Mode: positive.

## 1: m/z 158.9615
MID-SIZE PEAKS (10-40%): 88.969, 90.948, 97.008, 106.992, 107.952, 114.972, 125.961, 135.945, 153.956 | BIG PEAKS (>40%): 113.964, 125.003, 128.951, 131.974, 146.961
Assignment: Reads as inorganic or metal-containing ion. Estimated probability 0.80. RT 79 s.

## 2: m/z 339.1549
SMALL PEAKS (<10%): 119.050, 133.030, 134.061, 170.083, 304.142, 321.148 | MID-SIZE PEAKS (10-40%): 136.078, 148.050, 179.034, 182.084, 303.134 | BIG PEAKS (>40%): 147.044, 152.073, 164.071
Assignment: Ion formula probably C16H23N2O6+. Estimated probability 0.55. RT 80 s.
Fragment ions: 147.044: C9H7O2+; 164.071: C9H10NO2+; 179.034: C9H7O4+; 182.084: C12H10N2+•; 303.134: C16H19N2O4+

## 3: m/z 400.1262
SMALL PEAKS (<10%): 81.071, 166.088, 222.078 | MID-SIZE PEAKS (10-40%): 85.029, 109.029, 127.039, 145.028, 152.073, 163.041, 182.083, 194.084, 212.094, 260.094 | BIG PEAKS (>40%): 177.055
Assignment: Ion formula probably C17H22NO10+. A better scan would help confirm this. Estimated probability 0.81. RT 81 s.
Fragment ions: 85.029: C4H5O2+; 109.029: C6H5O2+; 127.039: C6H7O3+; 145.028: C9H5O2+; 177.055: C10H9O3+

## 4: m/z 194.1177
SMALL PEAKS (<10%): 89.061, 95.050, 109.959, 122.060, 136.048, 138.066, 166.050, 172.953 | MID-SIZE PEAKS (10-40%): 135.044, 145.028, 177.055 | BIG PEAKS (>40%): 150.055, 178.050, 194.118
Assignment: Ion formula probably C11H16NO2+. RT 82 s.

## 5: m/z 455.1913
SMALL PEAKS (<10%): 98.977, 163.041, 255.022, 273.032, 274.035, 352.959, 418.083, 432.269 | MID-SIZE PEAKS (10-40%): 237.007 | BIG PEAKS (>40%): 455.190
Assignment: Ion formula probably C22H31O10+. A better scan would help confirm this. RT 82 s.

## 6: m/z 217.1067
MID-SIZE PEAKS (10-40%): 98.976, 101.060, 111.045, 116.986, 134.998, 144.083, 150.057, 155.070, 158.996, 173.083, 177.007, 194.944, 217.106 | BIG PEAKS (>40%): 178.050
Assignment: Ion formula probably C10H17O5+. A better scan would help confirm this. Much of the strong signal is not assigned to this ion. RT 83 s.

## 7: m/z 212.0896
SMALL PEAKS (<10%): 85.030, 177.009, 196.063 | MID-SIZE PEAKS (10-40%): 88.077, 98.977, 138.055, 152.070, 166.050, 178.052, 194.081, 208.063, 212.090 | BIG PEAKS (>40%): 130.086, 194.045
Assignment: Ion formula probably C8H15NNaO4+. A better scan would help confirm this. RT 84 s.

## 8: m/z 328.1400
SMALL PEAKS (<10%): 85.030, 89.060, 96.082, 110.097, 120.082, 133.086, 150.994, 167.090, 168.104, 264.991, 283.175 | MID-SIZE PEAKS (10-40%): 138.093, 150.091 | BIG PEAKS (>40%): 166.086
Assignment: Ion formula probably C15H22NO7+. Estimated probability 0.64. RT 85 s.
Fragment ions: 89.060: C4H9O2+; 110.097: C7H12N+; 133.086: C6H13O3+; 150.091: C9H12NO+; 166.086: C9H12NO2+

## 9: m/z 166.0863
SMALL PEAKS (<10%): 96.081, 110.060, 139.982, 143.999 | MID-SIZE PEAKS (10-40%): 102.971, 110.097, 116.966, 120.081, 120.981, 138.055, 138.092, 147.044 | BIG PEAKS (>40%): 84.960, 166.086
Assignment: Likely formula C9H11NO2 ([M+H]+, ion C9H12NO2+). RT 87 s.

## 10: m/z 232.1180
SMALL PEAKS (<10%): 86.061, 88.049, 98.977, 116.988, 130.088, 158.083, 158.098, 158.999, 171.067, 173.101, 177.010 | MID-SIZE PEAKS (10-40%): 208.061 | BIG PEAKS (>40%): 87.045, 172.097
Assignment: Ion formula probably C10H18NO5+. Another ion of the same compound would help confirm this. Estimated probability 0.71. RT 87 s.
Fragment ions: 87.045: C4H7O2+; 172.097: C8H14NO3+

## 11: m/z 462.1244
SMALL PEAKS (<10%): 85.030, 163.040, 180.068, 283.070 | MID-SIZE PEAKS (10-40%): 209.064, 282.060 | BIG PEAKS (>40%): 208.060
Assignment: Ion formula probably C18H24NO13+. Estimated probability 0.57. RT 87 s.
Fragment ions: 208.060: C10H10NO4+; 282.060: C12H12NO7+

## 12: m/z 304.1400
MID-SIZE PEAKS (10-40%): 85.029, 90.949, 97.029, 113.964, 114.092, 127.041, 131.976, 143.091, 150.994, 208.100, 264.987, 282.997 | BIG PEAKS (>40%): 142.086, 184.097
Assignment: Likely formula C13H21NO7 ([M+H]+, ion C13H22NO7+). A better scan would help confirm this. Estimated probability 0.74. RT 88 s.
Fragment ions: 85.029: C4H5O2+; 97.029: C5H5O2+; 114.092: C6H12NO+; 142.086: C7H12NO2+; 184.097: C9H14NO3+

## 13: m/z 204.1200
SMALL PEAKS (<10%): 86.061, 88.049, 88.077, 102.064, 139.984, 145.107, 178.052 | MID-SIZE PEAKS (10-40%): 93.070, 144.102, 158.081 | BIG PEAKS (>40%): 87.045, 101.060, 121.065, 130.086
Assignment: By mass alone: 130.086 C6H12NO2+. RT 90 s.

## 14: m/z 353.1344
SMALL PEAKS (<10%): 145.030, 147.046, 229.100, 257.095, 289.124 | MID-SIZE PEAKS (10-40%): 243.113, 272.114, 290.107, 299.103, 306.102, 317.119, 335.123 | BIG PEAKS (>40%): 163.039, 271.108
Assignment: Likely formula C16H20N2O7 ([M+H]+, ion C16H21N2O7+). A better scan would help confirm this. Estimated probability 0.71. RT 92 s.
Fragment ions: 163.039: C9H7O3+; 243.113: C14H15N2O2+; 271.108: C15H15N2O3+; 272.114: C12H18NO6+; 299.103: C16H15N2O4+; 335.123: C16H19N2O6+

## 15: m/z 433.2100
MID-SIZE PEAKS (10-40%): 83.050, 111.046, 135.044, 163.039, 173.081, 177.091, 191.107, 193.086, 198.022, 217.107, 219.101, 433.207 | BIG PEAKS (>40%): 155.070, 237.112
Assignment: By mass alone: 83.050 C5H7O+. RT 93 s.

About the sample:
Source: Zea mays
Mass spectrometer: Q-Exactive
Study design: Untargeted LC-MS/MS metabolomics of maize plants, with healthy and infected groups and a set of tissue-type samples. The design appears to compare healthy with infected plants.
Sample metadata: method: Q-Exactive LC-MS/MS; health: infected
Study: 3D-Maize I
